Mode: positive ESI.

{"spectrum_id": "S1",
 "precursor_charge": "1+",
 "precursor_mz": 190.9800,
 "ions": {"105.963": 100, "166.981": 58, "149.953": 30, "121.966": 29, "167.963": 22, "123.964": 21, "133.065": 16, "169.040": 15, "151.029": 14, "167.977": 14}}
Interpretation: Reads as inorganic or metal-containing ion. Retention 56 s.

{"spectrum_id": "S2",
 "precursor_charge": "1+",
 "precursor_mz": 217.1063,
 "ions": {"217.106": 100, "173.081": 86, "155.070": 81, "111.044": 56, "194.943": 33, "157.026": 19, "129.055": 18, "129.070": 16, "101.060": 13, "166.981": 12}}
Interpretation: Tentatively Lactone G (AA-DEG), O=C1CCCCC(=O)OCCOCCO1 or a related isomer (C10H16O5, [M+H]+). Retention 57 s.
Annotated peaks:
- 101.060 = C5H9O2+
- 111.044 = C6H7O2+
- 129.055 = C6H9O3+ (C4H8O2 lost)
- 155.070 = C8H11O3+ (C2H6O2 lost)
- 173.081 = C8H13O4+ (C2H4O lost)
- 217.106 = C10H17O5+ precursor
Candidates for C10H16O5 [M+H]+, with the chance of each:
- Lactone G (AA-DEG), O=C1CCCCC(=O)OCCOCCO1: 0.30
- other: 0.70

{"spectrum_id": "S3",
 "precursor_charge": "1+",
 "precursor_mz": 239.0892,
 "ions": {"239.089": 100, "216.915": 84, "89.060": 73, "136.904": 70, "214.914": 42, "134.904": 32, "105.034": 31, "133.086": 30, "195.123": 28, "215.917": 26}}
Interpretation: Ion formula C10H16NaO5+; adduct and structure open. This ion alone may not settle the call. Some main peaks are unassigned, so the spectrum may be mixed. Retention 58 s.

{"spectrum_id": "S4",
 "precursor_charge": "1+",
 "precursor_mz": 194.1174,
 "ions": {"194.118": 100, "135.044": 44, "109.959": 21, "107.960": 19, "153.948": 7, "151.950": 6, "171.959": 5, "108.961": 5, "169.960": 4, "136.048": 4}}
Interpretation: Ion formula C11H16NO2+; adduct and structure open. Retention 58 s.

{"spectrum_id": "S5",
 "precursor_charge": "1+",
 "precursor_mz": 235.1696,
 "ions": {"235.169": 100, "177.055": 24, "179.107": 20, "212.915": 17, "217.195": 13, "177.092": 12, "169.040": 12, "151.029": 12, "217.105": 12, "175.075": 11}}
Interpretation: Best ion formula, uncertain: C15H23O2+. Retention 59 s.

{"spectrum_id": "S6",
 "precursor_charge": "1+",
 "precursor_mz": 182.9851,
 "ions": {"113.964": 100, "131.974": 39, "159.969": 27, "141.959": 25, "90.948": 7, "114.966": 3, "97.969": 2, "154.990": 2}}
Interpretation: Reads as inorganic or metal-containing ion. Retention 59 s.

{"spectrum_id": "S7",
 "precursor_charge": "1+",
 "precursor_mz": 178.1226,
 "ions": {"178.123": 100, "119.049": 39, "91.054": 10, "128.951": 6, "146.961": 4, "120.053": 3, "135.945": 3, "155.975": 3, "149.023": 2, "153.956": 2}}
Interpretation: Tentatively trimethyl(phenacyl)azanium, C[N+](C)(C)CC(=O)c1ccccc1 or a related isomer (C11H16NO, [M]+). Retention 59 s.
Annotated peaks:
- 91.054 = C7H7+ (C4H9NO lost)
- 119.049 = C8H7O+ (C3H9N lost)
- 178.123 = C11H16NO+ precursor
Candidates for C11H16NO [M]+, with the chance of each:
- trimethyl(phenacyl)azanium, C[N+](C)(C)CC(=O)c1ccccc1: 0.43
- other: 0.57

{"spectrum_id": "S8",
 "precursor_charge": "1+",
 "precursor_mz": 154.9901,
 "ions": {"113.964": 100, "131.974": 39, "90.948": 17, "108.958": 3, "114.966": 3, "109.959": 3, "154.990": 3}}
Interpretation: Reads as inorganic or metal-containing ion. Retention 59 s.

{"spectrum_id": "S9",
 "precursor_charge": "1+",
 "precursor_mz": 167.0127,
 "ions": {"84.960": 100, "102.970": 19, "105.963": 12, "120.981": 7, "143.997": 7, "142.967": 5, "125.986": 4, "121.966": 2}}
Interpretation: Reads as inorganic or metal-containing ion. Retention 60 s.

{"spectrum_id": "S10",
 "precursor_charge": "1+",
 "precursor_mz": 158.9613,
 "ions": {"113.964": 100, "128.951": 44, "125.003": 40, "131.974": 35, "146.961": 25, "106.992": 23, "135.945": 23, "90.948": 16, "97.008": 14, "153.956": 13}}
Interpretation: Reads as inorganic or metal-containing ion. Retention 60 s.

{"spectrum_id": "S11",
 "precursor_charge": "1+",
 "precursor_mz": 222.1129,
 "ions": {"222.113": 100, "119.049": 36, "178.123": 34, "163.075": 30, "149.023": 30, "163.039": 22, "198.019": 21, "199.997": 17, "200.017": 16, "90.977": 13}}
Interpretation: Best ion formula, uncertain: C12H16NO3+. Retention 60 s.
Annotated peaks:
- 119.049 = C8H7O+
- 149.023 = C8H5O3+ (C4H11N lost)
- 163.039 = C9H7O3+ (C3H9N lost)
- 163.075 = C10H11O2+ (C2H5NO lost)
- 178.123 = C11H16NO+ (CO2 lost)
- 222.113 = C12H16NO3+ precursor

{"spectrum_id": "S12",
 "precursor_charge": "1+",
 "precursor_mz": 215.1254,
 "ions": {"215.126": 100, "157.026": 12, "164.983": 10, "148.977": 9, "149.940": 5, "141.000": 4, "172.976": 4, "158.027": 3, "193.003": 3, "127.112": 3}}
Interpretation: Best ion formula, uncertain: C9H20NaO4+. This spectrum alone may not be enough to confirm it. Retention 61 s.

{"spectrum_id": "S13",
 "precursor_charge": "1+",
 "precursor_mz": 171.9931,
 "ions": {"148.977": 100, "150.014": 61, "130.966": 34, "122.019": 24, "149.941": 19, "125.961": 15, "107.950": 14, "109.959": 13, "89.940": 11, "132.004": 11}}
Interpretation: Reads as inorganic or metal-containing ion. Retention 61 s.

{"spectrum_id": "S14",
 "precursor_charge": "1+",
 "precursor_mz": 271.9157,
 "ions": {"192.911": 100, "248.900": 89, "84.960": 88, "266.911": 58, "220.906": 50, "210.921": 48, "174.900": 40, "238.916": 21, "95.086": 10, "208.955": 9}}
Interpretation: Reads as inorganic or metal-containing ion. Retention 62 s.

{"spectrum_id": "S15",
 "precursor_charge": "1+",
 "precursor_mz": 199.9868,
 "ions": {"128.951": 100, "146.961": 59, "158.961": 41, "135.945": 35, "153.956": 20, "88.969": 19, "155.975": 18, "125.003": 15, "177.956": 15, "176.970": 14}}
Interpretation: Reads as inorganic or metal-containing ion. Retention 62 s.

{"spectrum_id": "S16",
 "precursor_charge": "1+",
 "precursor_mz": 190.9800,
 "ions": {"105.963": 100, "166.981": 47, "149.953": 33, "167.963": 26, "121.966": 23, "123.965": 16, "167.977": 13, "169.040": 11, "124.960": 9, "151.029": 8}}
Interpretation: Reads as inorganic or metal-containing ion. Retention 62 s.

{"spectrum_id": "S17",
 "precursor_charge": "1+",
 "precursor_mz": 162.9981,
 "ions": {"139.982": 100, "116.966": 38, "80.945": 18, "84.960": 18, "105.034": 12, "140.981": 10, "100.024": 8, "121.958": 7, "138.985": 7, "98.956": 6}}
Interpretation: Reads as inorganic or metal-containing ion. Retention 63 s.

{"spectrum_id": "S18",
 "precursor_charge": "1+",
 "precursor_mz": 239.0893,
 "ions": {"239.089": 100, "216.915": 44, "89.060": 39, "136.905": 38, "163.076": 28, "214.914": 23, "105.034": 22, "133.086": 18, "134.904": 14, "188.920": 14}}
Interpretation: Best ion formula, uncertain: C10H16NaO5+. This ion alone may not settle the call. Retention 63 s.

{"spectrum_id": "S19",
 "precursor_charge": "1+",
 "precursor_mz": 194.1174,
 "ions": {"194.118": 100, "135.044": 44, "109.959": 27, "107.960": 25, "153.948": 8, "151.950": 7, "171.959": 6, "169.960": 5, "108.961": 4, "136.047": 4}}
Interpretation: Ion formula C11H16NO2+; adduct and structure open. Retention 64 s.

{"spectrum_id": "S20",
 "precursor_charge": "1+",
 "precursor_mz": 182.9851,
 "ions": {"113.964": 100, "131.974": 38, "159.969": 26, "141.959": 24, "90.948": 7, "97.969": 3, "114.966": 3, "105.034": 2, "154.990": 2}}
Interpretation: Reads as inorganic or metal-containing ion. Retention 65 s.

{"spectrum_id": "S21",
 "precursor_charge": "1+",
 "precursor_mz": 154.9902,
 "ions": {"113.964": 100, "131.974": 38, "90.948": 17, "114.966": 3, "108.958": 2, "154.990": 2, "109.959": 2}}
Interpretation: Reads as inorganic or metal-containing ion. Retention 65 s.

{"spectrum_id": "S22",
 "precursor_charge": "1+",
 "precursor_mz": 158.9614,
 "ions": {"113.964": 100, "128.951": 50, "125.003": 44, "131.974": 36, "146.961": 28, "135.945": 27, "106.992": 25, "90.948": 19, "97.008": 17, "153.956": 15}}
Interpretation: Reads as inorganic or metal-containing ion. Retention 66 s.

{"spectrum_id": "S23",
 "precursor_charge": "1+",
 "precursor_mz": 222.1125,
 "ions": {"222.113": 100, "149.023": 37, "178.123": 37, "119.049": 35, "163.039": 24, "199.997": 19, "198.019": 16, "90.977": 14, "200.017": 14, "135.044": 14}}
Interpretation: Best ion formula, uncertain: C12H16NO3+. Retention 66 s.
Annotated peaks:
- 119.049 = C8H7O+
- 135.044 = C8H7O2+ (C4H9NO lost)
- 149.023 = C8H5O3+ (C4H11N lost)
- 163.039 = C9H7O3+ (C3H9N lost)
- 178.123 = C11H16NO+ (CO2 lost)
- 222.113 = C12H16NO3+ precursor

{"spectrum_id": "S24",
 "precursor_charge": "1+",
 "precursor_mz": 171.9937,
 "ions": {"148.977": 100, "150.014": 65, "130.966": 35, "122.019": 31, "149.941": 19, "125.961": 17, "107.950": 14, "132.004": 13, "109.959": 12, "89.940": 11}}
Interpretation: Reads as inorganic or metal-containing ion. Retention 67 s.

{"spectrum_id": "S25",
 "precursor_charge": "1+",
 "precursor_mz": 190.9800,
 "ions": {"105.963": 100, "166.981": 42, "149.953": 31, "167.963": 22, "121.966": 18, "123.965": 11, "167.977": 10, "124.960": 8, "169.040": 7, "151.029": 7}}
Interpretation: Reads as inorganic or metal-containing ion. Retention 67 s.

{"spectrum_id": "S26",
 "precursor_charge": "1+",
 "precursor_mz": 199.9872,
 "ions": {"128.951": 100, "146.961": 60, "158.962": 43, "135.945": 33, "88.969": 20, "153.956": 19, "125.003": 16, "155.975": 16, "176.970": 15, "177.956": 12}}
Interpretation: Reads as inorganic or metal-containing ion. Retention 67 s.

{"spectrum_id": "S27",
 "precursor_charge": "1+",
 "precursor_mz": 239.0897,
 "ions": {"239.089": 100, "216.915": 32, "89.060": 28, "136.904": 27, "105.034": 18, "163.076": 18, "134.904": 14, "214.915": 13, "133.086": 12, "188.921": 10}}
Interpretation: Ion formula C10H16NaO5+; adduct and structure open. This ion alone may not settle the call. Retention 69 s.

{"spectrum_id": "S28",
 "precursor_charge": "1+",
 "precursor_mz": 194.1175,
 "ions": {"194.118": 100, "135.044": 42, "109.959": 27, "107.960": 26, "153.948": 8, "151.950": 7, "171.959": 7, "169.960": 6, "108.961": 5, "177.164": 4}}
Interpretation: Ion formula C11H16NO2+; adduct and structure open. Retention 69 s.

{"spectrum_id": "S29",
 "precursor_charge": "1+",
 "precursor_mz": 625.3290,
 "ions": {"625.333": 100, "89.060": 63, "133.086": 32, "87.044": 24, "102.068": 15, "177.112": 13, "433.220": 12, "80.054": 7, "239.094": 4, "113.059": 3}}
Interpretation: Unknown. Retention 70 s.

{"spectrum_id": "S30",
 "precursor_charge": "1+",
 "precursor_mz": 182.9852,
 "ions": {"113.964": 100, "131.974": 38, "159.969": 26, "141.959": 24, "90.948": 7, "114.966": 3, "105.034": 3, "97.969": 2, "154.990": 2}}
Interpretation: Reads as inorganic or metal-containing ion. Retention 70 s.

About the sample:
Instrument: Q Exactive
Run type: blank
Title: ONR RatStudy
